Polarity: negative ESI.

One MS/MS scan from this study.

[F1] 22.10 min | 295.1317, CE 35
78.9597,5 O3P-
96.9702,100 H2O4P- (C12H22O2 lost)
129.0924,3
164.9275,13
215.0714,50
215.0916,12
216.0751,5
229.0177,3
233.1547,7
250.8972,3
251.0383,7
251.1654,5
251.2017,4
252.0456,3
255.1327,4
277.1444,9
277.1811,4
277.2168,3
Annotation: Best ion formula, uncertain: C12H24O6P-.
